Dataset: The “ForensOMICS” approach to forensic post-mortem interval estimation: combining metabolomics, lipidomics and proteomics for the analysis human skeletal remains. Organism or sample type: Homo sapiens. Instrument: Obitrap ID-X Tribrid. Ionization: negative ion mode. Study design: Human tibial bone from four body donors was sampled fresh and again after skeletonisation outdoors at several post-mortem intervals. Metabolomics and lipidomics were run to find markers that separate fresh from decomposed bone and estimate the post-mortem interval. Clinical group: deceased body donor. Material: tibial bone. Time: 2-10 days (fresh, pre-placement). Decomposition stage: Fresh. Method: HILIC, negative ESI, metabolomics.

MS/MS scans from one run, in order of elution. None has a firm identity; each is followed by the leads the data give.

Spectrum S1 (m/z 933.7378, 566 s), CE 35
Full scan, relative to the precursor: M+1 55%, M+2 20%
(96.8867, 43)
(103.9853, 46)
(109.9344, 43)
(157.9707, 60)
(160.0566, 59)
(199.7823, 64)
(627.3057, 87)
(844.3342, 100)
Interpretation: Ion formula probably C56H101O10-. A better scan would help confirm this. Some main peaks are unassigned, so the spectrum may be mixed.

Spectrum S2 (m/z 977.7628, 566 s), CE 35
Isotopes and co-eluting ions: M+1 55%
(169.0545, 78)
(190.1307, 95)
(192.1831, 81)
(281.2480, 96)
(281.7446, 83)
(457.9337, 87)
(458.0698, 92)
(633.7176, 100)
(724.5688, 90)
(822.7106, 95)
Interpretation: Ion formula probably C58H105O11-. Some main peaks are unassigned, so the spectrum may be mixed.

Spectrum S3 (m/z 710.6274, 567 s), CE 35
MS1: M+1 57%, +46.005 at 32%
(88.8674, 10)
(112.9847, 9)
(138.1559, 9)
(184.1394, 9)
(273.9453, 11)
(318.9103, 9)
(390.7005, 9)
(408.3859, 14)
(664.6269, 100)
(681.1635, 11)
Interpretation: Composition C43H84NO6-; not identified further.

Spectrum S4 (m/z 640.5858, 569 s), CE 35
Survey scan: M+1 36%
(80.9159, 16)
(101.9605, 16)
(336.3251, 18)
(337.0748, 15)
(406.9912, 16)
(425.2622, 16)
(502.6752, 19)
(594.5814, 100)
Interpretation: Ion formula probably C39H78NO5-. Class: Sphingolipids.
Peaks: 594.5814 C38H76NO3- (CH2O2 lost); 336.3251 C22H42NO-

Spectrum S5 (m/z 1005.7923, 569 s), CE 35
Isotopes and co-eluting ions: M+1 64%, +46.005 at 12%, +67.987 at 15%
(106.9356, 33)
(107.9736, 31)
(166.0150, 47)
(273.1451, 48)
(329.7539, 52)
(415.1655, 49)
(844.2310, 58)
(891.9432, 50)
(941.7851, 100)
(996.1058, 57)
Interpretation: Ion formula probably C67H105O6-. A better scan would help confirm this. Some main peaks are unassigned, so the spectrum may be mixed.

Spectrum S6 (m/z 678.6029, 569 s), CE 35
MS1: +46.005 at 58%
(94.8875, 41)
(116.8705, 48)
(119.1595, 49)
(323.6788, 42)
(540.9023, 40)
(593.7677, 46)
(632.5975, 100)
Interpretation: Ion formula probably C42H80NO5-. Some main peaks are unassigned, so the spectrum may be mixed.

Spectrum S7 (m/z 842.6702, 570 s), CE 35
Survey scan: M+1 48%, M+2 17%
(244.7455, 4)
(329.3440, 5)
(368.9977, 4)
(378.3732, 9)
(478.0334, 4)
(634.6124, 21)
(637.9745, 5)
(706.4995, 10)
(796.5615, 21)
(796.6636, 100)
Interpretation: Composition C48H92NO10-; not identified further. A better scan would help confirm this.
Peaks: 796.6636 C47H90NO8- (CH2O2 lost); 634.6124 C41H80NO3-; 378.3732 C25H48NO-

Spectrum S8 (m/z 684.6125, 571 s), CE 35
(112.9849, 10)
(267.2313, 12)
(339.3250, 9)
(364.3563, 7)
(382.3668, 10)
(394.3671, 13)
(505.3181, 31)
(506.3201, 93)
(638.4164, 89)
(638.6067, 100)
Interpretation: Composition C41H82NO6-; not identified further. Some main peaks are unassigned, so the spectrum may be mixed. The spectrum may be mixed.
